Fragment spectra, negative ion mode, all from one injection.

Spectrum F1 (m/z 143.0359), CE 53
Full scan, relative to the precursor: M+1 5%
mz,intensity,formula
71.0140,100,C3H3O2- loss of C3H4O2
85.0301,49,C4H5O2- loss of C2H2O2
143.0373,30,
69.0346,28,C4H5O- loss of C2H2O3
72.0512,20,
ID: Tentative composition C6H7O4-. It comes off at 571 s.

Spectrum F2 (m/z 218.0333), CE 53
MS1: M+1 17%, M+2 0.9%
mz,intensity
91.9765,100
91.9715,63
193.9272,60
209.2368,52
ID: Reads as inorganic or metal-containing ion. It comes off at 571 s.

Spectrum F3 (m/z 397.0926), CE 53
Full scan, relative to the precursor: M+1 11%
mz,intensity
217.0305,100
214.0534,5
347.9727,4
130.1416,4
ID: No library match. Candidate ion formulas, none certain: C21H17O8- (score 0.66, explains 42%). Top candidate: [M-H]- of C21H18O8. Precursor loses C6H12O6 to 217.0305. It comes off at 571 s.

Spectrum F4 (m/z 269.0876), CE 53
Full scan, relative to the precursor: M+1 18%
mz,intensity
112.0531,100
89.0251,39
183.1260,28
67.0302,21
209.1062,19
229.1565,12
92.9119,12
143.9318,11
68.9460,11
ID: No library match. Candidate ion formulas, none certain: C9H17O9- (score 0.40, explains 37%). Precursor loses C6H12O6 to 89.0251. It comes off at 571 s.

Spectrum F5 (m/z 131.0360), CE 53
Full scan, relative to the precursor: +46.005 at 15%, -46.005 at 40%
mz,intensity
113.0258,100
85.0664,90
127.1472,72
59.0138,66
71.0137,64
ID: Tentative composition C6H3N4-. Much of the strong signal is not assigned to this ion. It comes off at 571 s.

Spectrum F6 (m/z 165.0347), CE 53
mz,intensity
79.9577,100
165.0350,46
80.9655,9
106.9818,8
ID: Reads as inorganic or metal-containing ion. The spectrum may be mixed. It comes off at 574 s.

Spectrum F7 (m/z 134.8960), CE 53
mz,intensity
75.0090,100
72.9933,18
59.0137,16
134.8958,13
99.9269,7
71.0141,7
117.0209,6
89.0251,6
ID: Reads as inorganic or metal-containing ion. A better scan would help confirm this. The spectrum may be mixed. It comes off at 577 s.

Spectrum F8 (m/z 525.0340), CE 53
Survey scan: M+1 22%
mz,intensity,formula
269.0455,100,C15H9O5-
525.0342,39,precursor
117.0361,15,
65.0033,13,C4HO-
119.0517,8,
63.0241,7,C5H3-
132.0230,6,
133.0309,6,C8H5O2-
107.0152,5,
79.9577,5,
211.0417,4,C13H7O3-
ID: Tentative composition C21H17O14S-. It comes off at 578 s.
Ranked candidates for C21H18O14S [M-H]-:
- O=C(O)C1OC(Oc2cc(O)c3c(=O)c(-c4ccc(OS(=O)(=O)O)cc4)coc3c2)C(O)C(O)C1O 0.08
- O=C(O)C1OC(Oc2cc(O)c3c(=O)cc(-c4ccc(OS(=O)(=O)O)cc4)oc3c2)C(O)C(O)C1O 0.05
- O=C(O)C1OC(Oc2ccc(-c3coc4cc(OS(=O)(=O)O)cc(O)c4c3=O)cc2)C(O)C(O)C1O 0.03
- none of these 0.84

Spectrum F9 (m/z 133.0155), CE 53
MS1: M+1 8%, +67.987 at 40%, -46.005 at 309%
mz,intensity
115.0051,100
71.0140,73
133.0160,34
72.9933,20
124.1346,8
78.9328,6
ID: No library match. Formula: undetermined. Precursor loses H2O to 115.0051. It comes off at 578 s.

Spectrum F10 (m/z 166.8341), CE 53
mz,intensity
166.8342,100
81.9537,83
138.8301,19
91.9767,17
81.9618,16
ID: Reads as inorganic or metal-containing ion. It comes off at 578 s.

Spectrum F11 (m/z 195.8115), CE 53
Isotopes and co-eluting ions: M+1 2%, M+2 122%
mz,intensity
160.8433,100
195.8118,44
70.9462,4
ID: Reads as inorganic or metal-containing ion. A better scan would help confirm this. It comes off at 580 s.

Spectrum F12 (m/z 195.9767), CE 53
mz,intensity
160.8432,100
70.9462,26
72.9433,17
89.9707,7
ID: Reads as inorganic or metal-containing ion. A better scan would help confirm this. The spectrum may be mixed. It comes off at 584 s.

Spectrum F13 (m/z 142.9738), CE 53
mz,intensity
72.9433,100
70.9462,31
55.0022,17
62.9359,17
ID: Reads as inorganic or metal-containing ion. It comes off at 584 s.

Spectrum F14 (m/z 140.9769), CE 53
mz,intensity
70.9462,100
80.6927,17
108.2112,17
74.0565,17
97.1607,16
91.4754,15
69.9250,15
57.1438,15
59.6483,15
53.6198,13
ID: Reads as inorganic or metal-containing ion. A better scan would help confirm this. It comes off at 584 s.

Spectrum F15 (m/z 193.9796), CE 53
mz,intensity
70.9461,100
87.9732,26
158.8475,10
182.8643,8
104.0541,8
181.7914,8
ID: Reads as inorganic or metal-containing ion. It comes off at 587 s.

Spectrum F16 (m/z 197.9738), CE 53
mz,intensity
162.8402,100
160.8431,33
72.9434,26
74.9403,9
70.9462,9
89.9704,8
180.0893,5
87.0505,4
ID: Reads as inorganic or metal-containing ion. The spectrum may be mixed. It comes off at 587 s.

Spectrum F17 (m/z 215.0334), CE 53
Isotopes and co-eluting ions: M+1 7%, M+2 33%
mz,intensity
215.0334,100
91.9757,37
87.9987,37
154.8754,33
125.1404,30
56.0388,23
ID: Tentative composition C7H8ClN4O2-. This ion alone may not settle the call. Much of the strong signal is not assigned to this ion. It comes off at 590 s.

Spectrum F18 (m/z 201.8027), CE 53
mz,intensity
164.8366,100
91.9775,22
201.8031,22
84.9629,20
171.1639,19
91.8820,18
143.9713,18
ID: Reads as inorganic or metal-containing ion. It comes off at 590 s.

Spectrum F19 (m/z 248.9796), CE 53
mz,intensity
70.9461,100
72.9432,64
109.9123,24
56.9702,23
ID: Reads as inorganic or metal-containing ion. It comes off at 590 s.

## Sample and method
Source: Rattus norvegicus
Instrument: Thermo Q Exactive Orbitrap
This injection: time: 3 weeks treatment; health: chronic social isolation (depression model); treatment: vehicle (saline); material: serum; chromatography: HILIC; SeQuant ZIC-HILIC (150 x 2.1mm,5um); group: Chronic social isolation
Dataset: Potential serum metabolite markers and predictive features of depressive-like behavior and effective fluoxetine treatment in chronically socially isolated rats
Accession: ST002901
